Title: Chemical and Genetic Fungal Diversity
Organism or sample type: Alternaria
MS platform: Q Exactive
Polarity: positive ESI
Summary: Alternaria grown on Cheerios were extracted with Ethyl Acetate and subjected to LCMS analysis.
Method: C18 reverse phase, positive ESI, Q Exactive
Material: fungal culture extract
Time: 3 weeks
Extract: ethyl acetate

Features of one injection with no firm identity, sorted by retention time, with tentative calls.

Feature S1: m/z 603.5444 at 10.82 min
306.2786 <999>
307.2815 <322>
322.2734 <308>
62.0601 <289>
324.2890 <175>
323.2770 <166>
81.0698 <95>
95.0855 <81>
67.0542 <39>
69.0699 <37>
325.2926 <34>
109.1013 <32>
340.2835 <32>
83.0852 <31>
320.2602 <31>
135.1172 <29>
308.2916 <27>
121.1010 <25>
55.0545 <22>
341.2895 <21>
Tentative composition C38H71N2O3+. This ion alone may not settle the call.
Peak assignments: 62.0601 C2H8NO+; 81.0698 C6H9+; 95.0855 C7H11+; 306.2786 C20H36NO+; 322.2734 C20H36NO2+; 324.2890 C20H38NO2+

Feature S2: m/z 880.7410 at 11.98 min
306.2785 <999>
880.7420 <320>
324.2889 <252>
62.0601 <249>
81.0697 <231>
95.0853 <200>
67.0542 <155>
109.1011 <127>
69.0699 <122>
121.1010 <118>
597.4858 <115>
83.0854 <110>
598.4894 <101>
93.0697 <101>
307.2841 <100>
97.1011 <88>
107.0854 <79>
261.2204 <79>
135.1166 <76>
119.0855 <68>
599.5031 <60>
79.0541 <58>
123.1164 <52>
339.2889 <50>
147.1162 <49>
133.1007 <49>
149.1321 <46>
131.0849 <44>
The ion is C57H99O6+. What was isolated is the M+1 isotope of that ion.

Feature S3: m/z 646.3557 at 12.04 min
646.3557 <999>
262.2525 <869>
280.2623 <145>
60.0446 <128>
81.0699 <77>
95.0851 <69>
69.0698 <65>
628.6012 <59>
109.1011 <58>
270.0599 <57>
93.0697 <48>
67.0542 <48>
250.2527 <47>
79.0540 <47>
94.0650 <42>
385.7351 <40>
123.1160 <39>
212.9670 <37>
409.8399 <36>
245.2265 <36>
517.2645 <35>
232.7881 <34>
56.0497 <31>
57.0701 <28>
Tentative composition C31H53KN5O7+. This ion alone may not settle the call.
Peak assignments: 60.0446 C2H6NO+; 67.0542 C5H7+; 69.0698 C5H9+; 79.0540 C6H7+; 81.0699 C6H9+; 93.0697 C7H9+; 94.0650 C6H8N+; 95.0851 C7H11+; 109.1011 C8H13+; 123.1160 C9H15+; 245.2265 C18H29+; 250.2527 C17H32N+; 262.2525 C18H32N+; 280.2623 C18H34NO+; 646.3557 C31H53KN5O7+ precursor
